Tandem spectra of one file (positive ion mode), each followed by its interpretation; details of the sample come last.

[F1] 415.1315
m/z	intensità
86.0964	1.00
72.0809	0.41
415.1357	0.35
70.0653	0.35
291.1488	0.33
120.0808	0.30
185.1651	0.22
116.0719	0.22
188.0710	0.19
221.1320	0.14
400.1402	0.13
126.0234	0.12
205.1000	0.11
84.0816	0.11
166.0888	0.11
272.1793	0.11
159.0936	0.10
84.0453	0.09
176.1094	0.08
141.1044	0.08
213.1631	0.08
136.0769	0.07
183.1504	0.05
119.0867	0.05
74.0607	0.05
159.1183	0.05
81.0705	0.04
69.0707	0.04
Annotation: By mass alone: 120.0808 C8H10N+, 86.0964 C5H12N+, 84.0816 C5H10N+, 84.0453 C4H6NO+, 72.0809 C4H10N+, 70.0653 C4H8N+. Commonly read as 120.0808 (phenylalanine immonium), 86.0964 (leucine or isoleucine immonium), 70.0653 (proline immonium), though other structures fit. It comes off at 2.7 min.

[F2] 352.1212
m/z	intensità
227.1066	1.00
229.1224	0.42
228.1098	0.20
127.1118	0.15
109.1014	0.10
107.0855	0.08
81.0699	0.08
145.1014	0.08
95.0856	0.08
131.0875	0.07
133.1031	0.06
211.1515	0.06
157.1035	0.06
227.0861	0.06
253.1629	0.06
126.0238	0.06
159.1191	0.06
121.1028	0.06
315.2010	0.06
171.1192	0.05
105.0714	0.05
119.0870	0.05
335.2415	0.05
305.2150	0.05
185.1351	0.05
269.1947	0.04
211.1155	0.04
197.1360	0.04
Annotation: By mass alone: 145.1014 C11H13+, 109.1014 C8H13+, 107.0855 C8H11+, 95.0856 C7H11+, 81.0699 C6H9+. It comes off at 3.2 min.

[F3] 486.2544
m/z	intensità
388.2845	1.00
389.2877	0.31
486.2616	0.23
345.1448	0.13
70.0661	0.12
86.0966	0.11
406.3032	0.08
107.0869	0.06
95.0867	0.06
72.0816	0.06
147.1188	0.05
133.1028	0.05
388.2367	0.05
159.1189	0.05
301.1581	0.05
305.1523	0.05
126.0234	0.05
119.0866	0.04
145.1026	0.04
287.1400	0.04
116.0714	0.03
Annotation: By mass alone: 86.0966 C5H12N+, 72.0816 C4H10N+, 70.0661 C4H8N+. It comes off at 3.2 min.

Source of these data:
Sample origin: Mus musculus
Acquired on: Q-Exactive
Preparation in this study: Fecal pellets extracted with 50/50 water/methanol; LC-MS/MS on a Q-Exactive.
Dose: 8 weeks
Latitude and longitude as deposited: 32.84 N, 117.26 W
Time: collection 15
Setting: On counter
Treatment: room air control
Material: feces
Cage: 3
Medium: high-fat diet
Extract: 50/50 water/methanol
Genotype: LDLR knockout
Data set: Mouse Fecal Metabolites
